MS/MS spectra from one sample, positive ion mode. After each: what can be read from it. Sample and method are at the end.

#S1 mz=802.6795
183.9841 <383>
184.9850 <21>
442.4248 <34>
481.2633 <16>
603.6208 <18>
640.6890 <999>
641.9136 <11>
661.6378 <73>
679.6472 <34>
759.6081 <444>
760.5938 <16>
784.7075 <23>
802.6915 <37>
Tentative composition C46H92NO9+. This scan alone may not settle the call. Some main peaks are unassigned, so the spectrum may be mixed. tR 61.4 min.

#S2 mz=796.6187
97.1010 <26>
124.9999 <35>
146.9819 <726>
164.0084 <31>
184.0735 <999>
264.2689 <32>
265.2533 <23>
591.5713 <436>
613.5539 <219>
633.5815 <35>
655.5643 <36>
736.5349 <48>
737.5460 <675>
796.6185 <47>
Tentative composition C44H88NNaO7P+. Class: Glycerophospholipids. tR 61.4 min.
Annotated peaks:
- 796.6185 C44H88NNaO7P+ (precursor)
- 737.5460 C41H79NaO7P+ (loss of C3H9N)
- 591.5713 C39H75O3+
- 146.9819 C2H5NaO4P+

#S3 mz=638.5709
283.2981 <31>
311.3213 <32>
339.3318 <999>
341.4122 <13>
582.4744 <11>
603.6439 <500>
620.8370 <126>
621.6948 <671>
Tentative composition C39H76NO5+. Some main peaks are unassigned, so the spectrum may be mixed. tR 61.5 min.

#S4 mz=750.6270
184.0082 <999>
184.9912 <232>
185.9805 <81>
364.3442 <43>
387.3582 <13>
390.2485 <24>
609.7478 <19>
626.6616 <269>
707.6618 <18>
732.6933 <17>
Tentative composition C42H87NO7P+. The selected precursor is its M+2 isotope peak. tR 61.5 min.

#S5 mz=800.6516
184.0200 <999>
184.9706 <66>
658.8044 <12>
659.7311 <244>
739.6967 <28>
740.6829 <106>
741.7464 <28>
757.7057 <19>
Tentative composition C46H91NO7P+. This scan alone may not settle the call. Some main peaks are unassigned, so the spectrum may be mixed. tR 61.5 min.

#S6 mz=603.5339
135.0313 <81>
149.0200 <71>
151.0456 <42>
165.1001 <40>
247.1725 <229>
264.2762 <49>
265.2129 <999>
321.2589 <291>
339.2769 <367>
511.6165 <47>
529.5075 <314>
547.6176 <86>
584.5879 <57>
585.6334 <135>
Tentative composition C39H71O4+. This scan alone may not settle the call. tR 61.6 min.

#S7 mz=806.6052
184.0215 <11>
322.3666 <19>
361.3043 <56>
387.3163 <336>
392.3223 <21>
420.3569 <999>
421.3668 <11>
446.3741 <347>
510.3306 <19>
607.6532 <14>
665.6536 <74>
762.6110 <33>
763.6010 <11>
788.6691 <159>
Tentative composition C47H85NO7P+. This scan alone may not settle the call. tR 61.6 min.

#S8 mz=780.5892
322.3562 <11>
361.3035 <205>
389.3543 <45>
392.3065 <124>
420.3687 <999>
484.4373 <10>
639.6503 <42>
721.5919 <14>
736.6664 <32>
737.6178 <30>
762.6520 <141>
Composition C45H83NO7P+; not identified further. This scan alone may not settle the call. tR 61.6 min.

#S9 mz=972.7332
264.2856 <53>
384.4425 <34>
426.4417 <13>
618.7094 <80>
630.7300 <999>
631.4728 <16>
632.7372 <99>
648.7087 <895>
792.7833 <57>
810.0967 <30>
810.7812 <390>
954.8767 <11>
Composition C54H102NO13+; not identified further. This scan alone may not settle the call. tR 61.6 min.

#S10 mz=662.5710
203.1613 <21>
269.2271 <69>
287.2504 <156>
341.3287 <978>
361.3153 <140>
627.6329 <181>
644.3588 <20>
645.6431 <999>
Tentative composition C41H76NO5+. This scan alone may not settle the call. Some main peaks are unassigned, so the spectrum may be mixed. tR 61.7 min.

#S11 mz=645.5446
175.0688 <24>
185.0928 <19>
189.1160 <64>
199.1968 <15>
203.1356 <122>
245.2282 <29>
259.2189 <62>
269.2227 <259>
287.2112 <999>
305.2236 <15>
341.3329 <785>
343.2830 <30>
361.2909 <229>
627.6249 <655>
Tentative composition C41H73O5+. This scan alone may not settle the call. Some main peaks are unassigned, so the spectrum may be mixed. tR 61.7 min.

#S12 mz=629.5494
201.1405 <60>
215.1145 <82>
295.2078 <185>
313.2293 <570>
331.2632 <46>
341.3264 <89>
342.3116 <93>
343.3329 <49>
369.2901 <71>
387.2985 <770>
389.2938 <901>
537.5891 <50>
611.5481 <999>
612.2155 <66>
Tentative composition C41H73O4+. Some main peaks are unassigned, so the spectrum may be mixed. tR 61.8 min.

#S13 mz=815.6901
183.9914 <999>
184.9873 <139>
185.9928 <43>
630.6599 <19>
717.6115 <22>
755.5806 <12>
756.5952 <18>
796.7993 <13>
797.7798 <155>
Tentatively the lipid SM 42:2;O2 (C47H93N2O6P, [M+H]+). The selected precursor is its M+2 isotope peak. tR 61.9 min.

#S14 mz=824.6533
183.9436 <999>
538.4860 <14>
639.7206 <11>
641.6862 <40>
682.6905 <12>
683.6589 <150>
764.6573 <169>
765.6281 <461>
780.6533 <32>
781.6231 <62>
Tentative composition C48H91NO7P+. This scan alone may not settle the call. Some main peaks are unassigned, so the spectrum may be mixed. tR 61.9 min.

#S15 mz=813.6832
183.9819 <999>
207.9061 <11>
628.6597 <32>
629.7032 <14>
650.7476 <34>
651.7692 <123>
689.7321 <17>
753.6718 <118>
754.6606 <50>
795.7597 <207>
Tentative composition C47H94N2O6P+. This scan alone may not settle the call. Some main peaks are unassigned, so the spectrum may be mixed. tR 62.0 min.

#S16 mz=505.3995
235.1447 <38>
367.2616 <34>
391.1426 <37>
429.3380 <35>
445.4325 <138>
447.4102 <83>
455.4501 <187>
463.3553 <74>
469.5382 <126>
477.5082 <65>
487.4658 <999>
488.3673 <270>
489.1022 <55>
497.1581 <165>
Tentative composition C30H53N2O4+. This scan alone may not settle the call. tR 62.1 min.

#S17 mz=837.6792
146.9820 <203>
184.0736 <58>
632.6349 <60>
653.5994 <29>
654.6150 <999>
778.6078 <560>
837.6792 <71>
Likely the lipid SM 42:1;O2 (C47H95N2O6P, [M+Na]+). tR 62.1 min.
Annotated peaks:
- 837.6792 C47H95N2NaO6P+ (precursor)
- 778.6078 C44H86NNaO6P+ (loss of C3H9N)
- 654.6150 C42H81NNaO2+
- 632.6349 C42H82NO2+
- 146.9820 C2H5NaO4P+

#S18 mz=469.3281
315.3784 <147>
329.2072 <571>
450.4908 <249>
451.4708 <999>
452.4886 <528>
Tentative composition C28H46NaO4+. tR 62.1 min.

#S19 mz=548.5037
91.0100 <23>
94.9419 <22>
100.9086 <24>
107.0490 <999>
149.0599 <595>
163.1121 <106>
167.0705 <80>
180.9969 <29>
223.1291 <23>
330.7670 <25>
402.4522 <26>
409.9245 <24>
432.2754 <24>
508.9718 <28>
Likely Irganox 1076, CCCCCCCCCCCCCCCCCCOC(=O)CCc1cc(C(C)(C)C)c(O)c(C(C)(C)C)c1 or a close isomer (C35H62O3, [M+NH4]+). tR 62.2 min.
Chance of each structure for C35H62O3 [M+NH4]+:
- Irganox 1076, CCCCCCCCCCCCCCCCCCOC(=O)CCc1cc(C(C)(C)C)c(O)c(C(C)(C)C)c1 (0.80)
- not listed (0.20)
Annotated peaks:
- 167.0705 C9H11O3+
- 163.1121 C11H15O+
- 149.0599 C9H9O2+
- 107.0490 C7H7O+

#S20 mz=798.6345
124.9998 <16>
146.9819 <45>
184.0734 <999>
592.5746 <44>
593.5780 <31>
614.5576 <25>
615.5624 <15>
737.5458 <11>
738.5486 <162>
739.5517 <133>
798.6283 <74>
Tentatively the lipid PC O-38:3 (C46H88NO7P, [M+H]+). This scan alone may not settle the call. tR 62.2 min.
Annotated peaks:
- 798.6283 C46H89NO7P+ (precursor)
- 184.0734 C5H15NO4P+

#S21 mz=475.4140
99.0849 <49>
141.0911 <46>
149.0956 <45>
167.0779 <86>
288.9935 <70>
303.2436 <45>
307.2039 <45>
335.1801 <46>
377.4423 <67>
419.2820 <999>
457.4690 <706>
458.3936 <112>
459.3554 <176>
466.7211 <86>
Tentative composition C31H55O3+. This scan alone may not settle the call. Some main peaks are unassigned, so the spectrum may be mixed. tR 62.3 min.

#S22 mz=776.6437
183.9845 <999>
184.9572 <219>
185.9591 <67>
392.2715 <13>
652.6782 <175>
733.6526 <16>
Tentative composition C44H89NO7P+. The selected precursor is its M+2 isotope peak. tR 62.4 min.

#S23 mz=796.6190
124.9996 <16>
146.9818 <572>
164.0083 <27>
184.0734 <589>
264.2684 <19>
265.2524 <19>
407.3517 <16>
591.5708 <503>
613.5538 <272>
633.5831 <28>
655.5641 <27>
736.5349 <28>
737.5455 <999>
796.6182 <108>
Tentative composition C44H88NNaO7P+. Class: Glycerophospholipids. tR 62.5 min.
Annotated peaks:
- 796.6182 C44H88NNaO7P+ (precursor)
- 737.5455 C41H79NaO7P+ (loss of C3H9N)
- 146.9818 C2H5NaO4P+

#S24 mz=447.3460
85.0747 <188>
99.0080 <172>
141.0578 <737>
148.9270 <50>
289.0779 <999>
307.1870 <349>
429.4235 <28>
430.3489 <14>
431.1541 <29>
Tentative composition C28H47O4+. Some main peaks are unassigned, so the spectrum may be mixed. tR 62.5 min.

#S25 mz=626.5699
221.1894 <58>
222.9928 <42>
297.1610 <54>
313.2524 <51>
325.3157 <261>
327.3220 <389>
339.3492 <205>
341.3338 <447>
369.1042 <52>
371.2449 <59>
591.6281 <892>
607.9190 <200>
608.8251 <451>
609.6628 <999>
Tentative composition C38H76NO5+. This scan alone may not settle the call. Some main peaks are unassigned, so the spectrum may be mixed. tR 62.6 min.

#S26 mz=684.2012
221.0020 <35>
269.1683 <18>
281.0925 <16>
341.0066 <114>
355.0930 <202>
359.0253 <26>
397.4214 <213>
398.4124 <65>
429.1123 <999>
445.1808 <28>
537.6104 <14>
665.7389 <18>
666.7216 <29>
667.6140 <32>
Likely siloxane background ion. This scan alone may not settle the call. tR 62.6 min.

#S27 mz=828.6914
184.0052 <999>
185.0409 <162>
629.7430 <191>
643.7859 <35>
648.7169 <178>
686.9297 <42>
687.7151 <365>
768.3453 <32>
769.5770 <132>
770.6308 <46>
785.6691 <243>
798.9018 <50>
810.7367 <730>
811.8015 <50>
Tentative composition C48H94NO9+. This scan alone may not settle the call. Some main peaks are unassigned, so the spectrum may be mixed. tR 62.7 min.

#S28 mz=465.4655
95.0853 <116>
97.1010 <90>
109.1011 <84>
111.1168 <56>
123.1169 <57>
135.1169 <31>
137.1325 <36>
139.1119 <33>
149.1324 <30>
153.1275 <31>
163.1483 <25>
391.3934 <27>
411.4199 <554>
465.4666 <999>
Tentative composition C31H61O2+. This ion alone may not settle the call. tR 62.7 min.
Annotated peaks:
- 465.4666 C31H61O2+ (precursor)
- 411.4199 C27H55O2+ (loss of C4H6)
- 391.3934 C27H51O+ (loss of C4H10O)
- 163.1483 C12H19+
- 153.1275 C10H17O+
- 149.1324 C11H17+
- 139.1119 C9H15O+
- 137.1325 C10H17+
- 135.1169 C10H15+
- 123.1169 C9H15+
- 111.1168 C8H15+
- 109.1011 C8H13+
- 97.1010 C7H13+
- 95.0853 C7H11+

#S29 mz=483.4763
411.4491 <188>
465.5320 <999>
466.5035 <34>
Tentative composition C31H63O3+. This scan alone may not settle the call. Some main peaks are unassigned, so the spectrum may be mixed. tR 62.7 min.

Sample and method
Source: Homo sapiens
Acquired on: LTQ Orbitrap Velos
Study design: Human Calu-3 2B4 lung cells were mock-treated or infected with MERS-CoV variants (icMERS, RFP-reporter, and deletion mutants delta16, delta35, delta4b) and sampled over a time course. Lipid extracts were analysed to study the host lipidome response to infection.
Sample: time: 3 hours; material: Calu-3 2B4 cells; treatment: MERS-CoV expressing RFP infection; method: lipidomics, positive mode
Project: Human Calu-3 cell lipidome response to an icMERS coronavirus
